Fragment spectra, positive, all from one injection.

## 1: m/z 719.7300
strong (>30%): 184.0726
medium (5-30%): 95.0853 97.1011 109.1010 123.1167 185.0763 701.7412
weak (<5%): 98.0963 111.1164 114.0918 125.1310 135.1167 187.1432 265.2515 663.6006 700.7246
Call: By mass alone: 123.1167 C9H15+, 109.1010 C8H13+, 97.1011 C7H13+, 95.0853 C7H11+. Formula: undetermined. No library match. Retention 4106 s.

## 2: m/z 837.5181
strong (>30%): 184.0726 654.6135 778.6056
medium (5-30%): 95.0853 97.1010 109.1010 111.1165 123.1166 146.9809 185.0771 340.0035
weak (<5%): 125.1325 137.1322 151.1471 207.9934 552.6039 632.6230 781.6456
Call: By mass alone: 123.1166 C9H15+, 111.1165 C8H15+, 109.1010 C8H13+, 97.1010 C7H13+, 95.0853 C7H11+. Formula: undetermined. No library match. Retention 4113 s.

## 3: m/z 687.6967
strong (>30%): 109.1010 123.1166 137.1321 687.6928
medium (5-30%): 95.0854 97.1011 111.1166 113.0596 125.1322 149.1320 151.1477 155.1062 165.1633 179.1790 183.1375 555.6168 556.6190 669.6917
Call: By mass alone: 165.1633 C12H21+, 151.1477 C11H19+, 149.1320 C11H17+, 137.1321 C10H17+, 125.1322 C9H17+, 123.1166 C9H15+, 111.1166 C8H15+, 109.1010 C8H13+, 97.1011 C7H13+, 95.0854 C7H11+. Candidate ion formulas, none certain: C47H91O2+, score 0.38. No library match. Retention 4117 s.

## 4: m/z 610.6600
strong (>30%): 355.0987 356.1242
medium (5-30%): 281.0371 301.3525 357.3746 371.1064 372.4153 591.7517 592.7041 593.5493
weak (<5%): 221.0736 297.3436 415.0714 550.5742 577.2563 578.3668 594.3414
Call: Reads as siloxane background ion. This scan alone may not settle the call. (p = 0.93). Retention 4122 s.

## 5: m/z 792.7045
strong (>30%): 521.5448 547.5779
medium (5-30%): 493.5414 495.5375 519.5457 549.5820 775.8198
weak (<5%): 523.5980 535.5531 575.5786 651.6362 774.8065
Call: Best ion formula, uncertain: C49H94NO6+. Some main peaks are unassigned, so the spectrum may be mixed. Retention 4124 s.

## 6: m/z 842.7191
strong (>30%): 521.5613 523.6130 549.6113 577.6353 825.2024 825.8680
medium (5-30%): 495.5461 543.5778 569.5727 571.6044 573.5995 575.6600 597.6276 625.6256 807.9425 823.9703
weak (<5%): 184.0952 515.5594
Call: Best ion formula, uncertain: C53H96NO6+. Retention 4125 s.

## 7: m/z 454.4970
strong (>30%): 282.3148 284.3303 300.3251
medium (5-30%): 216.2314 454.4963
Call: Likely formula C30H64NO ([M]+, ion C30H64NO+). (p = 0.78). Retention 4125 s.
Peak formulas, by exact mass: m/z 216.2314 C13H30NO+; m/z 282.3148 C19H40N+; m/z 284.3303 C19H42N+; m/z 300.3251 C19H42NO+; m/z 454.4963 precursor

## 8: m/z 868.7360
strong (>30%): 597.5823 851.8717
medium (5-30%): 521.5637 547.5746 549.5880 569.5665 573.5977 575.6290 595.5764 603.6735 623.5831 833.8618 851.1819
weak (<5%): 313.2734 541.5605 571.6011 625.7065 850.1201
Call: Best ion formula, uncertain: C55H98NO6+. Retention 4127 s.

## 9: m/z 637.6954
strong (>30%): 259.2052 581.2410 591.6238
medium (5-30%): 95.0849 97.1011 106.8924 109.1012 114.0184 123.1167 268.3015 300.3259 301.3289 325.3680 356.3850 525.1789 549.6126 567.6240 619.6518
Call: By mass alone: 123.1167 C9H15+, 114.0184 C4H4NO3+, 109.1012 C8H13+, 97.1011 C7H13+. Formula: undetermined. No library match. Retention 4128 s.

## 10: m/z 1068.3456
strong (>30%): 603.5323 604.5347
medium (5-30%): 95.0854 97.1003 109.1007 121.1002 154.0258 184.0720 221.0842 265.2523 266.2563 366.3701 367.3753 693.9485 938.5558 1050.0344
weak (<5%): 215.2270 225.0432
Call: Reads as siloxane background ion. This scan alone may not settle the call. (p = 0.93). Retention 4131 s.

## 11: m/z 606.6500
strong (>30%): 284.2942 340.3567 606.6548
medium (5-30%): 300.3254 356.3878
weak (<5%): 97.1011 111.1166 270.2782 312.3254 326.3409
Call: Best ion formula, uncertain: C41H84NO+. (p = 0.67). Retention 4134 s.
Peak formulas, by exact mass: m/z 284.2942 C18H38NO+; m/z 300.3254 C19H42NO+; m/z 312.3254 C20H42NO+; m/z 340.3567 C22H46NO+; m/z 356.3878 C23H50NO+; m/z 606.6548 precursor
Candidates for C41H83NO [M+H]+, with the chance of each: CCCCCCCCCCCCCCCCCCCCCC(=O)NCCCCCCCCCCCCCCCCCCC (in silico): 0.07; CCCCCCCCCCCCCCCCCCCCCCCNC(=O)CCCCCCCCCCCCCCCCC (in silico): 0.05; other: 0.88

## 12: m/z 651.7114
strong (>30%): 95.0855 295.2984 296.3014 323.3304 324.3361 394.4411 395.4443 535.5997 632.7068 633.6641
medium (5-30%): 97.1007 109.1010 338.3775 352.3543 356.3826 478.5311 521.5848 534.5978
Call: By mass alone: 109.1010 C8H13+, 97.1007 C7H13+, 95.0855 C7H11+. Formula: undetermined. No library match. Retention 4134 s.

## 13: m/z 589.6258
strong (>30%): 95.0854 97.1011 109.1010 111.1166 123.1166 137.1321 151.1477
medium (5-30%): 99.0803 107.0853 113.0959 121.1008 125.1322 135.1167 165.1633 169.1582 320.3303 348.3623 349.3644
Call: Best ion formula, uncertain: C41H81O+. (p = 0.52). Retention 4136 s.
Peak formulas, by exact mass: m/z 95.0854 C7H11+; m/z 97.1011 C7H13+; m/z 99.0803 C6H11O+; m/z 107.0853 C8H11+; m/z 109.1010 C8H13+; m/z 111.1166 C8H15+; m/z 113.0959 C7H13O+; m/z 121.1008 C9H13+; m/z 123.1166 C9H15+; m/z 125.1322 C9H17+; m/z 135.1167 C10H15+; m/z 137.1321 C10H17+; m/z 151.1477 C11H19+; m/z 165.1633 C12H21+; m/z 169.1582 C11H21O+

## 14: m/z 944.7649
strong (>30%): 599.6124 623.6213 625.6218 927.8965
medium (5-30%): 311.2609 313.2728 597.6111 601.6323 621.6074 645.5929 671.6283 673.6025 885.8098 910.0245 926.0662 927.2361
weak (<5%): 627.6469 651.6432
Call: Best ion formula, uncertain: C61H102NO6+. Likely class: Glycerolipids. (p = 0.74). Retention 4138 s.
Peak formulas, by exact mass: m/z 313.2728 C19H37O3+; m/z 599.6124 C42H79O+; m/z 625.6218 C44H81O+; m/z 627.6469 C44H83O+; m/z 645.5929 C46H77O+; m/z 651.6432 C46H83O+; m/z 671.6283 C45H83O3+

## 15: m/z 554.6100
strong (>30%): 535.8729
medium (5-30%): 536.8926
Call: Reads as inorganic or metal-containing ion. This scan alone may not settle the call. (p = 0.71). Retention 4139 s.

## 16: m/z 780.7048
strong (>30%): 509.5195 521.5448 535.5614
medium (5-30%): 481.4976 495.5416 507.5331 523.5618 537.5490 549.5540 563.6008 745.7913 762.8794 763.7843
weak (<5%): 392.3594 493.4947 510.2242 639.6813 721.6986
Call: Best ion formula, uncertain: C48H94NO6+. Retention 4148 s.

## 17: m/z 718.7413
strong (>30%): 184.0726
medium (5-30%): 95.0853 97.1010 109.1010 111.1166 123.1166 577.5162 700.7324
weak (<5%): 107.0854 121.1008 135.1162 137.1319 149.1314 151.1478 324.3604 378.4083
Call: Precursor loses H2O to 700.7324. By mass alone: 123.1166 C9H15+, 111.1166 C8H15+, 109.1010 C8H13+, 97.1010 C7H13+, 95.0853 C7H11+. Formula: undetermined. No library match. Retention 4149 s.

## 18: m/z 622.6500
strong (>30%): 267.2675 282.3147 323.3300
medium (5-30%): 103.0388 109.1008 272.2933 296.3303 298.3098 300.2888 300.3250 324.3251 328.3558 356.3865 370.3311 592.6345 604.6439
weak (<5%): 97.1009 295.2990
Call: Best ion formula, uncertain: C41H84NO2+. (p = 0.86). Retention 4150 s.
Peak formulas, by exact mass: m/z 97.1009 C7H13+; m/z 109.1008 C8H13+; m/z 267.2675 C18H35O+; m/z 272.2933 C17H38NO+; m/z 282.3147 C19H40N+; m/z 295.2990 C20H39O+; m/z 296.3303 C20H42N+; m/z 298.3098 C19H40NO+; m/z 300.2888 C18H38NO2+; m/z 300.3250 C19H42NO+; m/z 323.3300 C22H43O+; m/z 324.3251 C21H42NO+; m/z 328.3558 C21H46NO+; m/z 356.3865 C23H50NO+; m/z 592.6345 C40H82NO+ loss of CH2O

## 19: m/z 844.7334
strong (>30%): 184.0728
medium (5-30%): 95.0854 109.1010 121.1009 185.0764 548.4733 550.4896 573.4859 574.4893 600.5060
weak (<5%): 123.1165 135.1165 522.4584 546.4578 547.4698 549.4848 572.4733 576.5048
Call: By mass alone: 121.1009 C9H13+, 109.1010 C8H13+, 95.0854 C7H11+. Formula: undetermined. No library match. Retention 4151 s.

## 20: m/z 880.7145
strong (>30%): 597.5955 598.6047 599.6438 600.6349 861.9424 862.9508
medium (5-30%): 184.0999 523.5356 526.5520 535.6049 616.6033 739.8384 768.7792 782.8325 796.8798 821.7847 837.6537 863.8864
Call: The ion is C52H99NO7P+. This scan alone may not settle the call. Retention 4154 s.

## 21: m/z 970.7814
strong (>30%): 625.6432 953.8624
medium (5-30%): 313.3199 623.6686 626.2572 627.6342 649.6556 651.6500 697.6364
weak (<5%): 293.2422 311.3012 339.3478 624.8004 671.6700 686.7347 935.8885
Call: Best ion formula, uncertain: C63H104NO6+. Retention 4158 s.
Peak formulas, by exact mass: m/z 623.6686 C42H87O2+; m/z 625.6432 C41H85O3+; m/z 697.6364 C43H85O6+

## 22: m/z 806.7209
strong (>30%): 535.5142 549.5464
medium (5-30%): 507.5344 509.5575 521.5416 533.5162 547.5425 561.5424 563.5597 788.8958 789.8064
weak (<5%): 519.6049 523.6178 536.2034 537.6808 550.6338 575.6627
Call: The ion is C50H96NO6+. This scan alone may not settle the call. Retention 4158 s.

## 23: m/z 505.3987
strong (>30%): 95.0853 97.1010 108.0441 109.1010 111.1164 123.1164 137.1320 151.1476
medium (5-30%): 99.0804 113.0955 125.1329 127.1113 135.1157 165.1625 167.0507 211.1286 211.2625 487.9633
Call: Candidate ion formulas, none certain: C30H53N2O4+, score 0.53. The first would be C30H52N2O4 as [M+H]+. Assuming C30H53N2O4+: fragments: 165.1625 C12H21+, 151.1476 C11H19+, 137.1320 C10H17+, 135.1157 C10H15+, 127.1113 C8H15O+, 125.1329 C9H17+, 123.1164 C9H15+, 113.0955 C7H13O+, 111.1164 C8H15+, 109.1010 C8H13+, 108.0441 C6H6NO+, 99.0804 C6H11O+, 97.1010 C7H13+, 95.0853 C7H11+. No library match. Retention 4159 s.

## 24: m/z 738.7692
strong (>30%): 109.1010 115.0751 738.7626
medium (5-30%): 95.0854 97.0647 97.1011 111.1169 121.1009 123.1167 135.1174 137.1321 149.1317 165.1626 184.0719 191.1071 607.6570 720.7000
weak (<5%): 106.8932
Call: Candidate ion formulas, none certain: C48H100NO3+, score 0.60. Assuming C48H100NO3+: main product ions: 165.1626 C12H21+, 149.1317 C11H17+, 137.1321 C10H17+, 135.1174 C10H15+, 123.1167 C9H15+, 121.1009 C9H13+, 115.0751 C6H11O2+, 111.1169 C8H15+, 109.1010 C8H13+, 97.1011 C7H13+, 97.0647 C6H9O+, 95.0854 C7H11+. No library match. Retention 4159 s.

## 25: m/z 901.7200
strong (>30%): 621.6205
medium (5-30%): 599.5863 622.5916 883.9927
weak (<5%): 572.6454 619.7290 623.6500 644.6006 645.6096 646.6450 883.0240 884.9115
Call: Best ion formula, uncertain: C57H98NaO6+. Retention 4164 s.
Peak formulas, by exact mass: m/z 621.6205 C41H81O3+

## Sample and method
Species: Homo sapiens
Mass spectrometer: LTQ Orbitrap Velos
Time: 24 h
Method: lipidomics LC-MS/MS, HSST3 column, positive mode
Treatment: icMERS-CoV infection
Material: primary lung fibroblasts
Data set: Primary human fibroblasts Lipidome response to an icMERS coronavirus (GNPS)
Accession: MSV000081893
